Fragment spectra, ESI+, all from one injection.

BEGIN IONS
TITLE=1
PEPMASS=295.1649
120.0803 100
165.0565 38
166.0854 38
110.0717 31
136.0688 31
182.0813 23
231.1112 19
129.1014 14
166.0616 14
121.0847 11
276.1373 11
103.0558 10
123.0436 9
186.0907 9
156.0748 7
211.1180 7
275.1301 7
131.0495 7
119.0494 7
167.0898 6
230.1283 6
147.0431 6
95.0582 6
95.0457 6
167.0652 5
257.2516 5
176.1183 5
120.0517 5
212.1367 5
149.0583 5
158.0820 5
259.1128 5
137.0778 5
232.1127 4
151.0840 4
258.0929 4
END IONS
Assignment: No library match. Formula candidates: C15H23N2O4+ (72% of fragment height). Observed at 1.0 min.

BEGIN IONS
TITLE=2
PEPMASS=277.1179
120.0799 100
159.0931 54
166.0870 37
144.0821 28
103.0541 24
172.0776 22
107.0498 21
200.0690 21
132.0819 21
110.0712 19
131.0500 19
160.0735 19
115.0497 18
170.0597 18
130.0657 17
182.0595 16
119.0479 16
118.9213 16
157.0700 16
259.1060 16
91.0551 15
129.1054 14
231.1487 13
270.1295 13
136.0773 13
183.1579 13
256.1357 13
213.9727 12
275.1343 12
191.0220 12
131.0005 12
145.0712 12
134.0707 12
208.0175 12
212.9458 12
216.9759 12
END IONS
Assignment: C14H17N2O4+; most likely C14H16N2O4 as [M+H]+. No structure assigned. Observed at 1.0 min.

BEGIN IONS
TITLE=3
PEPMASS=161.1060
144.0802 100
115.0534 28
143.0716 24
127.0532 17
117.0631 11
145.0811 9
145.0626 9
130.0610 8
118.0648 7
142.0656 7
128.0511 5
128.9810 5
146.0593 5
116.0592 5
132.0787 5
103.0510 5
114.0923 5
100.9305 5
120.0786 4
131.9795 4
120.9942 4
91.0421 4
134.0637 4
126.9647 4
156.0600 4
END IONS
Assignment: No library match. Formula candidates: C10H13N2+ (28% of fragment height). The first would be C10H12N2 as [M+H]+. Assuming C10H13N2+: fragments: 144.0802 C10H10N+, 118.0648 C8H8N+, 115.0534 C9H7+. Mass differences fit NH3 to 144.0802. Observed at 1.3 min.

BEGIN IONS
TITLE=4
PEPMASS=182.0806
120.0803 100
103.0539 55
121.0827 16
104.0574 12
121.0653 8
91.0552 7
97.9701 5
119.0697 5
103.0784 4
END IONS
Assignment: Tentative composition C9H12NO3+. This spectrum alone may not be enough to confirm it. Observed at 1.4 min.
Peak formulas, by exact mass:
121.0653 = C8H9O+
103.0539 = C8H7+
Structure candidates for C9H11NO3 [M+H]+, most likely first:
2-(4-hydroxyphenyl)ethyl carbamate, NC(=O)OCCc1ccc(O)cc1: 0.25
Styramate, NC(=O)OCC(O)c1ccccc1: 0.11
none of these: 0.64

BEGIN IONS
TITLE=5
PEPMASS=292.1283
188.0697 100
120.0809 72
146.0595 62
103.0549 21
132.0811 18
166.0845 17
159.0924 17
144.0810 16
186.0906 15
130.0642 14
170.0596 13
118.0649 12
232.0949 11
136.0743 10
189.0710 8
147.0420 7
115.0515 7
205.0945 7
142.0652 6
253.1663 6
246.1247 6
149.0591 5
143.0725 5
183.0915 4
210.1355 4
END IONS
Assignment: Tentatively NC(CO)C(=O)NC(Cc1c[nH]c2ccccc12)C(=O)O or a related isomer (C14H17N3O4, [M+H]+). Likely class: Carboxylic acids and derivatives. Observed at 1.4 min.
Peak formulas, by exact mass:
246.1247 = C13H16N3O2+
188.0697 = C11H10NO2+
186.0906 = C12H12NO+
183.0915 = C12H11N2+
170.0596 = C11H8NO+
159.0924 = C10H11N2+
149.0591 = C9H9O2+
146.0595 = C9H8NO+
144.0810 = C10H10N+
142.0652 = C10H8N+
132.0811 = C9H10N+
130.0642 = C9H8N+
118.0649 = C8H8N+
103.0549 = C8H7+
Structure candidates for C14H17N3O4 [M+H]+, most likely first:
NC(CO)C(=O)NC(Cc1c[nH]c2ccccc12)C(=O)O: 0.63
none of these: 0.37

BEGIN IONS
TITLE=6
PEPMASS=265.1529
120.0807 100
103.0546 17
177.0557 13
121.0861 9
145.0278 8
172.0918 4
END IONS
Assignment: C14H21N2O3+; most likely C14H20N2O3 as [M+H]+. No structure assigned. Observed at 1.6 min.
Peak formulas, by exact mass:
145.0278 = C9H5O2+
103.0546 = C8H7+

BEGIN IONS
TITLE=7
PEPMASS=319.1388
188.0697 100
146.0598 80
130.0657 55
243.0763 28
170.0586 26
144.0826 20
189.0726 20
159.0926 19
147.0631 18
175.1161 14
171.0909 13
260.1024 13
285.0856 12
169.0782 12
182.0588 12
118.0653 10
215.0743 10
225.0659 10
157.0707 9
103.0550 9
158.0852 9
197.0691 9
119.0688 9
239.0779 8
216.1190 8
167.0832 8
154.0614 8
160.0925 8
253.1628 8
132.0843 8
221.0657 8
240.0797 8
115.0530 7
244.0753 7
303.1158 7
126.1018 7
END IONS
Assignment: Likely Asn-Trp, NC(=O)CC(N)C(=O)NC(Cc1c[nH]c2ccccc12)C(=O)O or a close isomer (C15H18N4O4, [M+H]+). Likely class: Carboxylic acids and derivatives. Observed at 1.6 min.
Peak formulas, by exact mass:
260.1024 = C13H14N3O3+
243.0763 = C13H11N2O3+
239.0779 = C9H11N4O4+
225.0659 = C13H9N2O2+
221.0657 = C9H9N4O3+
188.0697 = C11H10NO2+
171.0909 = C11H11N2+
157.0707 = C5H9N4O2+
154.0614 = C6H8N3O2+
146.0598 = C9H8NO+
130.0657 = C9H8N+
126.1018 = C6H12N3+
118.0653 = C8H8N+
115.0530 = C9H7+
103.0550 = C8H7+
Structure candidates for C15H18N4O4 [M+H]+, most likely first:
Asn-Trp, NC(=O)CC(N)C(=O)NC(Cc1c[nH]c2ccccc12)C(=O)O: 0.70
none of these: 0.30

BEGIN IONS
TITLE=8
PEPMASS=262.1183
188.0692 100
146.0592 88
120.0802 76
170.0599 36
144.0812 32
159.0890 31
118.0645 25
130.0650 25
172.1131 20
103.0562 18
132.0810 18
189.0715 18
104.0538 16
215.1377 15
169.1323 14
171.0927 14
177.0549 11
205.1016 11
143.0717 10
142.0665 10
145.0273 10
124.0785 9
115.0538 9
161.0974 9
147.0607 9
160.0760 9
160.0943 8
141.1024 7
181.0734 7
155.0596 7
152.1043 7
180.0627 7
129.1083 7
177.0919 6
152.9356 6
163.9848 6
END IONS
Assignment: Tentatively Glycyl-tryptophan, NCC(=O)NC(Cc1c[nH]c2ccccc12)C(=O)O or a related isomer (C13H15N3O3, [M+H]+). Likely class: Carboxylic acids and derivatives. Observed at 1.6 min.
Peak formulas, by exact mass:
188.0692 = C11H10NO2+
177.0549 = C10H9O3+
170.0599 = C11H8NO+
160.0760 = C10H10NO+
155.0596 = C10H7N2+
146.0592 = C9H8NO+
145.0273 = C9H5O2+
144.0812 = C10H10N+
143.0717 = C10H9N+•
141.1024 = C7H13N2O+
132.0810 = C9H10N+
130.0650 = C9H8N+
118.0645 = C8H8N+
115.0538 = C9H7+
Structure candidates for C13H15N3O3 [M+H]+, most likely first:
Glycyl-tryptophan, NCC(=O)NC(Cc1c[nH]c2ccccc12)C(=O)O: 0.68
none of these: 0.32

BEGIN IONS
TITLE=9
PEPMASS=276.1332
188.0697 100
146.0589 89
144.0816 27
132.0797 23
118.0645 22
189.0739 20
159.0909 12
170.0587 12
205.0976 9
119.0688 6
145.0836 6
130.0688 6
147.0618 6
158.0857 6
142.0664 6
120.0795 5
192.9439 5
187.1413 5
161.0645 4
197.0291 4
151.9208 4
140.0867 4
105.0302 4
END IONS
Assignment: Tentatively Alanyl-tryptophan, CC(N)C(=O)NC(Cc1c[nH]c2ccccc12)C(=O)O or a related isomer (C14H17N3O3, [M+H]+). Likely class: Carboxylic acids and derivatives. Observed at 1.7 min.
Peak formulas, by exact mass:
205.0976 = C11H13N2O2+
188.0697 = C11H10NO2+
170.0587 = C11H8NO+
159.0909 = C10H11N2+
146.0589 = C9H8NO+
144.0816 = C10H10N+
132.0797 = C9H10N+
118.0645 = C8H8N+
105.0302 = C2H5N2O3+
Structure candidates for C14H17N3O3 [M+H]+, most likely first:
Alanyl-tryptophan, CC(N)C(=O)NC(Cc1c[nH]c2ccccc12)C(=O)O: 0.69
none of these: 0.31

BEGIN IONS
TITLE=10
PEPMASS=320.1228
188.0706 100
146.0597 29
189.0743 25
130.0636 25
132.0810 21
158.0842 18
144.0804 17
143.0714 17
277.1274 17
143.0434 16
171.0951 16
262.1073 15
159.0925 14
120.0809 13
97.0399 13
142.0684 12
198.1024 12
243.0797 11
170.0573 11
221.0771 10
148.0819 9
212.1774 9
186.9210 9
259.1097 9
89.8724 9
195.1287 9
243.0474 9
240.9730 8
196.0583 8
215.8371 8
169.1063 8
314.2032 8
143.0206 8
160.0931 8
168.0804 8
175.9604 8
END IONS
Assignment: C15H18N3O5+; most likely C15H17N3O5 as [M+H]+. No structure assigned. Observed at 1.8 min.
Peak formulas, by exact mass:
262.1073 = C14H16NO4+
198.1024 = C12H12N3+
188.0706 = C11H10NO2+
170.0573 = C8H10O4+•
168.0804 = C12H10N+
158.0842 = C10H10N2+•
146.0597 = C9H8NO+
144.0804 = C10H10N+
132.0810 = C9H10N+
97.0399 = C4H5N2O+
Structure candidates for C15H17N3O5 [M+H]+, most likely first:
O=C(CCC(=O)NC(Cc1c[nH]c2ccccc12)C(=O)O)NO: 0.15
aspartyltryptophan, NC(CC(=O)O)C(=O)NC(Cc1c[nH]c2ccccc12)C(=O)O: 0.14
NC(CC(=O)NC(Cc1c[nH]c2ccccc12)C(=O)O)C(=O)O: 0.06
Tryptophyl-Aspartate, NC(Cc1c[nH]c2ccccc12)C(=O)NC(CC(=O)O)C(=O)O: 0.05
O=C(O)CNC(=O)CNC(Cc1c[nH]c2ccccc12)C(=O)O (in silico): 0.04
none of these: 0.56

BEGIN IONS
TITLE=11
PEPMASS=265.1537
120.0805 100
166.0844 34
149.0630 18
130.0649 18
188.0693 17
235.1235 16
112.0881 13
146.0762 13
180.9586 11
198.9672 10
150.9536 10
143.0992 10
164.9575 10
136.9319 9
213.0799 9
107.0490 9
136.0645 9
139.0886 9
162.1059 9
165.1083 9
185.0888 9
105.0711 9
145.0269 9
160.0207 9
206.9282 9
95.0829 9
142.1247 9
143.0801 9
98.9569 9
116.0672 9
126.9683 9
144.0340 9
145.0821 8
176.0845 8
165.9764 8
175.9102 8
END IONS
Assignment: Tentative composition C14H21N2O3+. Observed at 2.2 min.
Peak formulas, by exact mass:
188.0693 = C11H10NO2+
130.0649 = C9H8N+
107.0490 = C7H7O+
Structure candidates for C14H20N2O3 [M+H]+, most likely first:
2-(5-aminopentanoylamino)-3-phenylpropanoic acid, NCCCCC(=O)NC(Cc1ccccc1)C(=O)O: 0.06
Phenamide, CC(C)(N)CC(=O)NC(Cc1ccccc1)C(=O)O: 0.04
2-(butan-2-ylcarbamoylamino)-3-phenylpropanoic acid, CCC(C)NC(=O)NC(Cc1ccccc1)C(=O)O: 0.03
none of these: 0.87

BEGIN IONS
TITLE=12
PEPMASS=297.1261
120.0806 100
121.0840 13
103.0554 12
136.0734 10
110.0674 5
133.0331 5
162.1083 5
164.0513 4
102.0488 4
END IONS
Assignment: Likely H-Phe-Met-OH, CSCCC(NC(=O)C(N)Cc1ccccc1)C(=O)O or a close isomer (C14H20N2O3S, [M+H]+). Likely class: Carboxylic acids and derivatives. This scan alone may not settle the call. Observed at 2.5 min.
Structure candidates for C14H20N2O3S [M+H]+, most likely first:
H-Phe-Met-OH, CSCCC(NC(=O)C(N)Cc1ccccc1)C(=O)O: 0.72
none of these: 0.28

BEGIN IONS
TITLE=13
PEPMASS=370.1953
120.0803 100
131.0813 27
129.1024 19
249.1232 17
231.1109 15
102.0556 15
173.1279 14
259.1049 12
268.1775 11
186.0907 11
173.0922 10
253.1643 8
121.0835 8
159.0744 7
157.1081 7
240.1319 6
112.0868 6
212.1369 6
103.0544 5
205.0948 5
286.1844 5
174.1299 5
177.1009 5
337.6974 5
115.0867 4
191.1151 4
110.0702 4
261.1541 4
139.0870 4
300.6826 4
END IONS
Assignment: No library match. No formula scored well. Fragments with one fitting formula: 131.0813 C5H11N2O2+, 103.0544 C8H7+, 102.0556 C4H8NO2+. Observed at 2.6 min.

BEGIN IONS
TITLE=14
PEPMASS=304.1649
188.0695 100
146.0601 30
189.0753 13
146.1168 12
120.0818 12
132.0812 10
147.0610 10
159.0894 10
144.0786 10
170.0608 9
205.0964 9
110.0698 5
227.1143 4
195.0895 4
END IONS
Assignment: Tentatively Val-trp, CC(C)C(N)C(=O)NC(Cc1c[nH]c2ccccc12)C(=O)O or a related isomer (C16H21N3O3, [M+H]+). Likely class: Carboxylic acids and derivatives. Observed at 2.7 min.
Peak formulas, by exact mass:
205.0964 = C11H13N2O2+
188.0695 = C11H10NO2+
170.0608 = C11H8NO+
146.1168 = C7H16NO2+
146.0601 = C9H8NO+
132.0812 = C9H10N+
Structure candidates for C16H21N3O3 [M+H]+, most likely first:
Val-trp, CC(C)C(N)C(=O)NC(Cc1c[nH]c2ccccc12)C(=O)O: 0.60
2-(2-aminopentanoylamino)-3-(1H-indol-3-yl)propanoic acid, CCCC(N)C(=O)NC(Cc1c[nH]c2ccccc12)C(=O)O: 0.07
tryptophylvaline, CC(C)C(NC(=O)C(N)Cc1c[nH]c2ccccc12)C(=O)O: 0.04
none of these: 0.29

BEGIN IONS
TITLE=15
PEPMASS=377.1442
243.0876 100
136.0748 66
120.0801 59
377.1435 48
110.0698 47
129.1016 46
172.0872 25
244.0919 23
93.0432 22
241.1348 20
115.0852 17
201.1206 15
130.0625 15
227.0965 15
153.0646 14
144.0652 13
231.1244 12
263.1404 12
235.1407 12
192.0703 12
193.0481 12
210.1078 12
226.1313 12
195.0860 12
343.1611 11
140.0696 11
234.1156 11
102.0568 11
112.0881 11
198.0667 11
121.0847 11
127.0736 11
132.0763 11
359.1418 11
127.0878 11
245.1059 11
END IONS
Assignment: Tentatively Riboflavin, Cc1cc2nc3c(=O)[nH]c(=O)nc-3n(CC(O)C(O)C(O)CO)c2cc1C (C17H20N4O6, [M+H]+). Likely class: Pteridines and derivatives. Observed at 2.8 min.
Peak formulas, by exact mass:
377.1435 = precursor
263.1404 = C14H19N2O3+
243.0876 = C12H11N4O2+
234.1156 = C16H14N2+•
231.1244 = C12H15N4O+
226.1313 = C11H18N2O3+•
198.0667 = C11H8N3O+
195.0860 = C7H15O6+
172.0872 = C10H10N3+
153.0646 = C7H9N2O2+
144.0652 = C6H10NO3+
140.0696 = C7H10NO2+
136.0748 = C8H10NO+
132.0763 = C4H10N3O2+
Structure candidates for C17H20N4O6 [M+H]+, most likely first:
Riboflavin, Cc1cc2nc3c(=O)[nH]c(=O)nc-3n(CC(O)C(O)C(O)CO)c2cc1C: 0.58
Cc1ccc2c(nc3c(=O)[nH]c(=O)nc-3n2CC(O)C(O)C(O)CO)c1C: 0.09
none of these: 0.33

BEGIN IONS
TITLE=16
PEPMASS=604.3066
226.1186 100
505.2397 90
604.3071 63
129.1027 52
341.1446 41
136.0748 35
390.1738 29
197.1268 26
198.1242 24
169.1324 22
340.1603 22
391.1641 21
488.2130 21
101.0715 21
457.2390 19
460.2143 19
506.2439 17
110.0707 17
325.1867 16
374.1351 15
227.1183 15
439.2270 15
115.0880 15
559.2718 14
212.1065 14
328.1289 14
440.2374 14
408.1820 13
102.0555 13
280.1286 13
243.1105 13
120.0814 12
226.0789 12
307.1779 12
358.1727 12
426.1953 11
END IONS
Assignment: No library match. Formula candidates: C27H46N3O12+ (92% of fragment height). Fragments with one fitting formula: 110.0707 C5H8N3+, 102.0555 C4H8NO2+, 101.0715 C4H9N2O+. Possible markers: 110.0707 (histidine immonium). Observed at 2.9 min.

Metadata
Source: Mus musculus
Instrument: maXis
Preparation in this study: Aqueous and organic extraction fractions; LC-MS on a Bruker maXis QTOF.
Sample: extract: aqueous
Project: Mouse dataset
